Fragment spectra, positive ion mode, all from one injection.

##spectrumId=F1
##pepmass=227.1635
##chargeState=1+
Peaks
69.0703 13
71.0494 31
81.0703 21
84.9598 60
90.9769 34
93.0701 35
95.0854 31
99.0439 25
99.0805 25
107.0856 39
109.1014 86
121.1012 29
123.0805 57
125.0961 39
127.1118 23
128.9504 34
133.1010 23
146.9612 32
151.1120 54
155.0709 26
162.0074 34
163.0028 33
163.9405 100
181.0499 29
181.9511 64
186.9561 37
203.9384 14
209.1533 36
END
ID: Tentative composition C13H23O3+. RT = 0.6 min.
Peak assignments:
- 69.0703 C5H9+
- 71.0494 C4H7O+
- 81.0703 C6H9+
- 93.0701 C7H9+
- 95.0854 C7H11+
- 99.0439 C5H7O2+
- 99.0805 C6H11O+
- 107.0856 C8H11+
- 109.1014 C8H13+
- 121.1012 C9H13+
- 123.0805 C8H11O+
- 125.0961 C8H13O+
- 127.1118 C8H15O+
- 133.1010 C10H13+
- 151.1120 C10H15O+
- 155.0709 C8H11O3+
- 209.1533 C13H21O2+

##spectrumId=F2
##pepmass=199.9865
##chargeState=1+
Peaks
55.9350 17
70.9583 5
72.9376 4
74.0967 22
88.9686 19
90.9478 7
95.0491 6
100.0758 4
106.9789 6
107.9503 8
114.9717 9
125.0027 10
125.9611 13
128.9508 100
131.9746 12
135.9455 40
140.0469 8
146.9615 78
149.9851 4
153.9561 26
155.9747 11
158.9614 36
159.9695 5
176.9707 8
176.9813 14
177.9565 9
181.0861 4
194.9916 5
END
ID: Reads as inorganic or metal-containing ion. RT = 0.6 min

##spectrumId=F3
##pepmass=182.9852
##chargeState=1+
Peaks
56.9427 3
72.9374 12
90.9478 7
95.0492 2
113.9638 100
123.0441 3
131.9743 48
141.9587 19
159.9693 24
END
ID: Reads as inorganic or metal-containing ion. RT = 0.6 min

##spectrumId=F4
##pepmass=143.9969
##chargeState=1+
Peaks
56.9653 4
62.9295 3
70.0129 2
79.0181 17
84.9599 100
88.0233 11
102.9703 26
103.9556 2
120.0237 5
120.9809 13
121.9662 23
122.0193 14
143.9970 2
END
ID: Reads as inorganic or metal-containing ion. RT = 0.6 min

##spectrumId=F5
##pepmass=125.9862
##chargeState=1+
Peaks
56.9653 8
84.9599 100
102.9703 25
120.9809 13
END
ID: Reads as calcium adduct ion (CaC3H4NO2+). RT = 0.6 min

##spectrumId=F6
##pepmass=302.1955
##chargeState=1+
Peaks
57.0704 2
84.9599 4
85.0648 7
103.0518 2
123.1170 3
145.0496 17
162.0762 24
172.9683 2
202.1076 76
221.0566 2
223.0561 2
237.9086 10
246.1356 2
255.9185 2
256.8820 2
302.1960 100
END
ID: [M+H]+ of C15H27NO5, probably CC1(C)CC(O)CC(C)(C)N1CCOC(=O)CCC(=O)O. RT = 0.6 min.
Peak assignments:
- 85.0648 C5H9O+
- 123.1170 C9H15+
- 145.0496 C6H9O4+
- 162.0762 C6H12NO4+
- 202.1076 C9H16NO4+
- 302.1960 C15H28NO5+ precursor
Possible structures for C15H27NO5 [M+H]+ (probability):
- CC1(C)CC(O)CC(C)(C)N1CCOC(=O)CCC(=O)O, p=72%
- other, p=28%

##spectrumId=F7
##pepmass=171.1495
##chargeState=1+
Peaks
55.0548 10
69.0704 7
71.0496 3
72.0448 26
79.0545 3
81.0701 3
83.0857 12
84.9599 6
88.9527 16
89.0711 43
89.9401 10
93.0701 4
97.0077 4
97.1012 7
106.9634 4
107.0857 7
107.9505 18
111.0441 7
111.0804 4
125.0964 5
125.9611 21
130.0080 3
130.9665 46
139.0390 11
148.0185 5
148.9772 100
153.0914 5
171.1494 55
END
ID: Tentative composition C9H19N2O+. Some main peaks are unassigned, so the spectrum may be mixed. RT = 0.6 min

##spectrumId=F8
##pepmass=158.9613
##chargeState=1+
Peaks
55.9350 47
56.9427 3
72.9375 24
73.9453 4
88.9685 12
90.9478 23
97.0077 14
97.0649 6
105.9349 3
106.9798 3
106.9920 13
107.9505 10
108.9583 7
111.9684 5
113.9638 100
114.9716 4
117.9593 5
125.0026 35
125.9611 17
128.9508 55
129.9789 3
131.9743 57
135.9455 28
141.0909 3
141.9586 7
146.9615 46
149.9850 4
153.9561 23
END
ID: Reads as inorganic or metal-containing ion. RT = 0.6 min

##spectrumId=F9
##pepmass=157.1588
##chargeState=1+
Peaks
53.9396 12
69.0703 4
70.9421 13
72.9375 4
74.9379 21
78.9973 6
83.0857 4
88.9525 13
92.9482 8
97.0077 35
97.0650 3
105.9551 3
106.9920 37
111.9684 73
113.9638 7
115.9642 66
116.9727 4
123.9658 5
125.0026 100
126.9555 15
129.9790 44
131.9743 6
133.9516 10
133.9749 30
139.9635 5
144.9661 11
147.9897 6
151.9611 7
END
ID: Ion formula C10H21O+; adduct and structure open. This scan alone may not settle the call. Some main peaks are unassigned, so the spectrum may be mixed. RT = 0.5 min

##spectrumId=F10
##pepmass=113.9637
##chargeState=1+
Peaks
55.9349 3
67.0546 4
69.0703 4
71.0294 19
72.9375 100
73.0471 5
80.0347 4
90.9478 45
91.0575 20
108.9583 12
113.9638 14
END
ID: Reads as iron adduct ion (FeC2H4NO+). RT = 0.6 min

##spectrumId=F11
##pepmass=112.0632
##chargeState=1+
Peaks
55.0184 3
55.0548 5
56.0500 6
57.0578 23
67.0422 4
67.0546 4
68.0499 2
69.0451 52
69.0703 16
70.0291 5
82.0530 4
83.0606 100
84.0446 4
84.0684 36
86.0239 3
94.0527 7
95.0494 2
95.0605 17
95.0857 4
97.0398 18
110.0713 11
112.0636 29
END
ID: Losses from the precursor: CO to 84.0684. Small ions: 97.0398 C4H5N2O+, 95.0605 C5H7N2+, 83.0606 C4H7N2+, 70.0291 C3H4NO+, 69.0451 C3H5N2+, 56.0500 C3H6N+. No confident formula. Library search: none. RT = 0.5 min

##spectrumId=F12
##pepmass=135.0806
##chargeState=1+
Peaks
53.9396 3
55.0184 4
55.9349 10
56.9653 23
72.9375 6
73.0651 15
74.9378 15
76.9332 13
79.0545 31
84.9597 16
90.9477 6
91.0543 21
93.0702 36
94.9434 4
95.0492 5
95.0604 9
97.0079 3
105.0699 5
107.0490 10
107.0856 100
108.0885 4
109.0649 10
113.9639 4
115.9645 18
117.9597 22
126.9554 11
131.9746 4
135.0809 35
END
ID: Ion C9H11O+, likely [M+H]+ of C9H10O; structure open. RT = 0.6 min.
Peak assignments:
- 79.0545 C6H7+
- 91.0543 C7H7+
- 93.0702 C7H9+
- 95.0492 C6H7O+
- 105.0699 C8H9+
- 107.0490 C7H7O+
- 107.0856 C8H11+
- 109.0649 C7H9O+
- 135.0809 C9H11O+ precursor
Possible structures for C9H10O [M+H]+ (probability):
- 2-Phenylpropanal, CC(C=O)c1ccccc1, p=21%
- 7-ethylidenecyclohepta-2,5-dien-1-one, CC=C1C=CCC=CC1=O, p=5%
- spiro[2.6]nona-6,8-dien-5-one, O=C1C=CC=CC2(CC2)C1, p=4%
- 1,3a,4,6a-tetrahydropentalene-1-carbaldehyde, O=CC1C=CC2CC=CC12, p=3%
- other, p=67%

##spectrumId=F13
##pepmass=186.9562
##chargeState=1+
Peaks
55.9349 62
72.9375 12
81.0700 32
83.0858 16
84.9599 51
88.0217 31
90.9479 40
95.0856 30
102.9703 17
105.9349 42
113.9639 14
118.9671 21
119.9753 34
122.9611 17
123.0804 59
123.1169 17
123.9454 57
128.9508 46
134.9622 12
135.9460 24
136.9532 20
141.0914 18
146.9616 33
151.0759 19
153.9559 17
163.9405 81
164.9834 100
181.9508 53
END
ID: Reads as inorganic or metal-containing ion. RT = 0.6 min

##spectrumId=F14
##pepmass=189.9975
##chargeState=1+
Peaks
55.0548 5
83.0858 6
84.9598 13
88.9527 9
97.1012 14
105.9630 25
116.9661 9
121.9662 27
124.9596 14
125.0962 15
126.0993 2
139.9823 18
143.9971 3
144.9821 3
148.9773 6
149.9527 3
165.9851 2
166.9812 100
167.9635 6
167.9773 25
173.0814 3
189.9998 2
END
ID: Reads as inorganic or metal-containing ion. RT = 0.6 min

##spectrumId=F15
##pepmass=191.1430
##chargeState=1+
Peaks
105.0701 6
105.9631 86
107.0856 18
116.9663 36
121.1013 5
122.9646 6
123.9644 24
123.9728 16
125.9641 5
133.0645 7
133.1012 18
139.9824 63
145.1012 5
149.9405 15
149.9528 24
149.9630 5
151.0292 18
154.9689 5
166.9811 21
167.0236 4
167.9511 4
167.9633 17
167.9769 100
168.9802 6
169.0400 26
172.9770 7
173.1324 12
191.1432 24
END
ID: Ion formula C13H19O+; adduct and structure open. This scan alone may not settle the call. Some main peaks are unassigned, so the spectrum may be mixed. RT = 0.5 min

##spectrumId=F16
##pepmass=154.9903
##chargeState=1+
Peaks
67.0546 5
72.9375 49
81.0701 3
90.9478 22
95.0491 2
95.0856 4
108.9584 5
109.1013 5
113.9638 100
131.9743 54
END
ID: Reads as inorganic or metal-containing ion. RT = 0.6 min

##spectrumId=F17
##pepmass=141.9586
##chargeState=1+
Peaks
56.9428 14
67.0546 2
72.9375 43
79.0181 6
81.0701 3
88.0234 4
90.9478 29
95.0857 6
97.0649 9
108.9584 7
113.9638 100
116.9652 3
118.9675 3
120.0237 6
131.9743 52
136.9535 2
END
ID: Reads as inorganic or metal-containing ion. RT = 0.6 min

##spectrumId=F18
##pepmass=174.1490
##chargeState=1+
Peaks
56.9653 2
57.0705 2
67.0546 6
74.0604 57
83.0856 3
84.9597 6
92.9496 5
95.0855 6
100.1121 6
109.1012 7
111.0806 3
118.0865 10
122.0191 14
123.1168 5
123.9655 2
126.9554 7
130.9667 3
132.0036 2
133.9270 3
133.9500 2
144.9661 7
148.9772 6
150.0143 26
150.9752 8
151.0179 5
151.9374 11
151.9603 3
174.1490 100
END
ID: [M+H]+ of C9H19NO2; a weak lead is CC1(C)CC(O)CC(C)(C)N1O or something close to it. RT = 0.6 min.
Peak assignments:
- 67.0546 C5H7+
- 74.0604 C3H8NO+
- 83.0856 C6H11+
- 95.0855 C7H11+
- 100.1121 C6H14N+
- 109.1012 C8H13+
- 111.0806 C7H11O+
- 118.0865 C5H12NO2+
- 174.1490 C9H20NO2+ precursor
Possible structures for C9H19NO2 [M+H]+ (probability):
- CC1(C)CC(O)CC(C)(C)N1O, p=37%
- other, p=63%

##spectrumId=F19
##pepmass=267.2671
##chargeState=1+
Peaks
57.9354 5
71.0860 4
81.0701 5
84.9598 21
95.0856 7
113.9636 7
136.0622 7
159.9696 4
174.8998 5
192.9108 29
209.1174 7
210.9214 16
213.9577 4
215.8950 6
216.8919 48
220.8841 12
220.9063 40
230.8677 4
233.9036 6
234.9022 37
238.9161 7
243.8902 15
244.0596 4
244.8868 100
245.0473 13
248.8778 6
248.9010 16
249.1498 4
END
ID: Tentative composition C18H35O+. This scan alone may not settle the call. Some main peaks are unassigned, so the spectrum may be mixed. RT = 0.5 min

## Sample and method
Acquired on: Q Exactive
Run type: blank
Method: C18 positive ESI, Q Exactive
Project: Amerindians UrbanizationGradient
Tags: feces, urine, skin, urban
